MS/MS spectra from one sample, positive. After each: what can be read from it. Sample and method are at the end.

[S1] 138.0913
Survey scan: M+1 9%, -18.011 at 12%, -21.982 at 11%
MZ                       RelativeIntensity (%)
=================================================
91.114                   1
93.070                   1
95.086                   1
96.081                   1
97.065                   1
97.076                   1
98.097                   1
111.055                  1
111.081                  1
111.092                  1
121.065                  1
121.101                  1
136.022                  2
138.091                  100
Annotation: Mass differences fit NH3 to 121.065, HCN to 111.081, C2H2O to 96.081, CH3NO to 93.070. Composition C8H12NO+; not identified further. (p = 0.98). Elutes at 15.3 min. Energy setting: 30.

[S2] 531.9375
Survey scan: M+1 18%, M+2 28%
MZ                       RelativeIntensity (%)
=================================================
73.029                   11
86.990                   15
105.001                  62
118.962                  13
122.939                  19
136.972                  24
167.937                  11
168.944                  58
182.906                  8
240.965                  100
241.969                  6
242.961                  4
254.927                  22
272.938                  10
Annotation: Likely inorganic or metal-containing ion. (p = 0.80). Elutes at 15.2 min. Energy setting: 30.

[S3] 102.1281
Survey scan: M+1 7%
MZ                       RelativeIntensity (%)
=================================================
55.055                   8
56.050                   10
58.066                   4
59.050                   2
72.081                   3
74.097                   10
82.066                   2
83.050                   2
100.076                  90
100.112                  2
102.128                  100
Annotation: Mass differences fit C2H4 to 74.097. Tentative composition C6H16N+. Elutes at 15.1 min. Energy setting: 30.

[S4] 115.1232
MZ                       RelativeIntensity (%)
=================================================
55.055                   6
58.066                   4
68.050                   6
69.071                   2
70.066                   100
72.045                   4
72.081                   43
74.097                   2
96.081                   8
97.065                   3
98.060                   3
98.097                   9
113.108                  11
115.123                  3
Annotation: Mass differences fit C2H7N to 70.066. Ion C6H15N2+, likely [M+H]+ of C6H14N2; structure open. (p = 0.79) The spectrum may be mixed. Elutes at 15.1 min. Energy setting: 30.

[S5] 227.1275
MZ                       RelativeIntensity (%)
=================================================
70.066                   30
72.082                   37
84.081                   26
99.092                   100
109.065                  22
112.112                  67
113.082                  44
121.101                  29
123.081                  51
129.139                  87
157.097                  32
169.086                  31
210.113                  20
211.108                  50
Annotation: By mass alone: 99.092 C5H11N2+, 72.082 C4H10N+, 70.066 C4H8N+. No confident formula. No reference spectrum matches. The spectrum may be mixed. Elutes at 15.3 min. Energy setting: 30.

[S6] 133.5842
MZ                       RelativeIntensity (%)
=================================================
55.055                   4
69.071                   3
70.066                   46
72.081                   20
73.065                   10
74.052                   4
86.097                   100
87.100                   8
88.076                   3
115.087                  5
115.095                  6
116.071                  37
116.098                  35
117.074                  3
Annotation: No confident formula. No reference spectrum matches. The spectrum may be mixed. Elutes at 15.1 min. Energy setting: 30.

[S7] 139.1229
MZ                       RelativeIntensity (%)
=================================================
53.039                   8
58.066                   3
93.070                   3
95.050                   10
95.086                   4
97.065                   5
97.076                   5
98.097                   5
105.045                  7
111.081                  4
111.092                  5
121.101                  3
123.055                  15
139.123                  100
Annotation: Mass differences fit C2H4 to 111.092, C3H6 to 97.076. Tentative composition C8H15N2+. The spectrum may be mixed. Elutes at 15.3 min. Energy setting: 30.

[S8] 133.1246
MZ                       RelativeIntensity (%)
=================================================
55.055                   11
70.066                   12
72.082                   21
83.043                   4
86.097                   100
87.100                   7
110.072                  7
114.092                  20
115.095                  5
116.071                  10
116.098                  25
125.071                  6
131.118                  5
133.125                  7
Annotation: Composition C6H15N2O+; not identified further. What was isolated is the M+2 isotope of that ion. (p = 0.94) The spectrum may be mixed. Elutes at 15.3 min. Energy setting: 30.

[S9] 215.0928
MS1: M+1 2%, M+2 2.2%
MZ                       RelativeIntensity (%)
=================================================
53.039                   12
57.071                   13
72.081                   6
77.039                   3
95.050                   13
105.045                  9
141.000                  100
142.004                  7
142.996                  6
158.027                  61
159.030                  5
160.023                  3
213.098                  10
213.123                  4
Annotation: Mass differences fit C6H10O5 to 53.039. By mass alone: 95.050 C6H7O+, 57.071 C4H9+, 53.039 C4H5+. No confident formula. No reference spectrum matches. Elutes at 15.1 min. Energy setting: 30.

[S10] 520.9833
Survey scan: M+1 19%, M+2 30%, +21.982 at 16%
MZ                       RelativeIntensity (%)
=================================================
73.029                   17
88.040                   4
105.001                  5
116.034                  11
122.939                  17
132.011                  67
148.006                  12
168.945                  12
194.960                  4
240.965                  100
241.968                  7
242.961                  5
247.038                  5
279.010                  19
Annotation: By mass alone: 116.034 C4H6NO3+, 73.029 C3H5O2+. No confident formula. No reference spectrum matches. Elutes at 15.2 min. Energy setting: 30.

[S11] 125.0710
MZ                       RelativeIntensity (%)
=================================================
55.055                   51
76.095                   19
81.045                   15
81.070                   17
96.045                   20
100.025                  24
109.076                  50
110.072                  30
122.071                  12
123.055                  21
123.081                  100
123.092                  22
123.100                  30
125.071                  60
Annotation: Tentative composition C6H9N2O+. The call may need more than this one scan. Elutes at 15.2 min. Energy setting: 30.

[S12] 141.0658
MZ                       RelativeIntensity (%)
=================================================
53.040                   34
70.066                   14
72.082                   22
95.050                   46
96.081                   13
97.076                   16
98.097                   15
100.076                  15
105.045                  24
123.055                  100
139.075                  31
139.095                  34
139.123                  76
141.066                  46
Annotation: Mass differences fit H2O to 123.055. Ion C6H9N2O2+, likely [M+H]+ of C6H8N2O2; structure open. The spectrum may be mixed. Elutes at 15.3 min. Energy setting: 30.

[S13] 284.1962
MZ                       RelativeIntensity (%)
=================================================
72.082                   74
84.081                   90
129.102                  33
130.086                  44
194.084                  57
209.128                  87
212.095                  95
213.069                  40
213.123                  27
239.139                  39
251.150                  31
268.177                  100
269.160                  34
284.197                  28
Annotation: Mass differences fit C2H7N to 239.139. Tentative composition C14H26N3O3+. The call may need more than this one scan. (p = 0.70). Elutes at 15.2 min. Energy setting: 30.

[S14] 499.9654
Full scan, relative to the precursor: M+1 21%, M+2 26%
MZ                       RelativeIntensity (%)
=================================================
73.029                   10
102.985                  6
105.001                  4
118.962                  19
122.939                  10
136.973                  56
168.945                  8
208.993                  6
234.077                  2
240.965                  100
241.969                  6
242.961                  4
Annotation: Likely inorganic or metal-containing ion. (p = 0.80). Elutes at 15.3 min. Energy setting: 30.

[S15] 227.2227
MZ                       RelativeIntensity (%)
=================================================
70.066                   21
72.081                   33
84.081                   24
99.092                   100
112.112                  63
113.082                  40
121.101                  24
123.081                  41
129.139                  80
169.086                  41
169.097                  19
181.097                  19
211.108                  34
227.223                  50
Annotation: By mass alone: 129.139 C7H17N2+, 112.112 C7H14N+, 99.092 C5H11N2+. Tentative formulas, best first: C12H27N4+, score 0.10. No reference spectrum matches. The spectrum may be mixed. Elutes at 15.3 min. Energy setting: 30.

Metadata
Source: Mus musculus gut microbiota
Mass spectrometer: Thermo Q Exactive Orbitrap
Dose: 4 g/L
Method: HILIC positive mode
Time: 24 h
Treatment: 13C-cellulose
Material: culture medium of fecal microbiota
Sample metadata: matrix: Media
Data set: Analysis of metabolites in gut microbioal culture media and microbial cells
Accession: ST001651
